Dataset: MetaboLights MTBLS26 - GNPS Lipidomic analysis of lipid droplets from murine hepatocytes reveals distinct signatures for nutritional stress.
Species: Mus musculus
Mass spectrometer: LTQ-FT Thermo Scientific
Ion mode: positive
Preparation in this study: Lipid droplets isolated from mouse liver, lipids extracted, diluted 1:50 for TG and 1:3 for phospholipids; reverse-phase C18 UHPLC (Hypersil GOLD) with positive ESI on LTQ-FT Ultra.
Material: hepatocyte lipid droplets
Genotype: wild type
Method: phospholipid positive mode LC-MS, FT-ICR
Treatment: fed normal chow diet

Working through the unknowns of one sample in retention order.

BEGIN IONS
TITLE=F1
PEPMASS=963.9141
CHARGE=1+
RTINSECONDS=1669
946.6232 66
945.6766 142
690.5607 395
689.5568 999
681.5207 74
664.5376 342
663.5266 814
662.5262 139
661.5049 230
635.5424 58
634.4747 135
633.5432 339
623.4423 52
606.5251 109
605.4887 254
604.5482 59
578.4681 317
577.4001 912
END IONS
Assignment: Ion formula probably C61H120NO6+. What was isolated is the M+1 isotope of that ion.

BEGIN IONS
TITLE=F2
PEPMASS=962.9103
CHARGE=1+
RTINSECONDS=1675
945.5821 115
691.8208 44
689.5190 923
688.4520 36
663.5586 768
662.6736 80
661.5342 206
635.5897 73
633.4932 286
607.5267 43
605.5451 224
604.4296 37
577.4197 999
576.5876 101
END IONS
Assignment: Ion formula probably C61H120NO6+. Some main peaks are unassigned, so the spectrum may be mixed.

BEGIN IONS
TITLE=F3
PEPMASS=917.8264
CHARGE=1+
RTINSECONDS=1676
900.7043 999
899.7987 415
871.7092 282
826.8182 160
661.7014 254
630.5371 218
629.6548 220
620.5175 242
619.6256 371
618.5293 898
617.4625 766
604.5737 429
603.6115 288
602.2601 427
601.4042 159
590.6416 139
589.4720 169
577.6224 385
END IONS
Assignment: Ion formula probably C57H109N2O6+. This ion alone may not settle the call.
Peaks:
- 603.6115 = C41H79O2+
- 629.6548 = C44H85O+
- 661.7014 = C44H89N2O+

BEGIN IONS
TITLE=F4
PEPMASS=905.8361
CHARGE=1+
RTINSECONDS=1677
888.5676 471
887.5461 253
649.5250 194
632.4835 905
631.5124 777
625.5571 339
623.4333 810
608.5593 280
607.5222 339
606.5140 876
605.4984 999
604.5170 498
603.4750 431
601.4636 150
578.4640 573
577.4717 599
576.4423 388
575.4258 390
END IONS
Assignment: Ion formula probably C57H110NO6+. What was isolated is the M+1 isotope of that ion.

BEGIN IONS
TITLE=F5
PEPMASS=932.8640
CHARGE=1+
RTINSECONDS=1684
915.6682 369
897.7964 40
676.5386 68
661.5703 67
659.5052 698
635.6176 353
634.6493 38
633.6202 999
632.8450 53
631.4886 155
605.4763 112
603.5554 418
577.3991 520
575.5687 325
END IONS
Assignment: Ion formula probably C59H114NO6+.
Peaks:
- 603.5554 = C36H75O6+
- 633.6202 = C42H81O3+
- 661.5703 = C42H77O5+

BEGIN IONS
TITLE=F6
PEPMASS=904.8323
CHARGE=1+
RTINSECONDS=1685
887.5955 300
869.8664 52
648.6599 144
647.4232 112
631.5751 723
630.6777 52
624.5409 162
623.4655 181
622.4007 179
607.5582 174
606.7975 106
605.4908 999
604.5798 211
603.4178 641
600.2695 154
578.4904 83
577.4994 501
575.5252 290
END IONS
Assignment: Ion formula probably C57H110NO6+. Some main peaks are unassigned, so the spectrum may be mixed.

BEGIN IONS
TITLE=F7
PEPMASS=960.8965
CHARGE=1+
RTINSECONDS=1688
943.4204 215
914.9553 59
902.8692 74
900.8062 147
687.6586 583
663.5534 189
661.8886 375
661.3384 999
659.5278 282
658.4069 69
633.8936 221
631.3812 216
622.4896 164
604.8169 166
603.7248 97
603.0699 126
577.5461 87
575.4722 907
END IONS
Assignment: Ion formula probably C61H118NO6+. Some main peaks are unassigned, so the spectrum may be mixed.

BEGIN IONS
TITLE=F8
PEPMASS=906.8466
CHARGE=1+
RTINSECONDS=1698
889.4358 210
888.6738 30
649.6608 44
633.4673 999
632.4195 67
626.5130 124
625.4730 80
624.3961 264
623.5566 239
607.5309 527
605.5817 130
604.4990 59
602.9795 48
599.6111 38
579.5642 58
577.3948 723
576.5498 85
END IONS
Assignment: Ion formula probably C57H112NO6+. Some main peaks are unassigned, so the spectrum may be mixed.
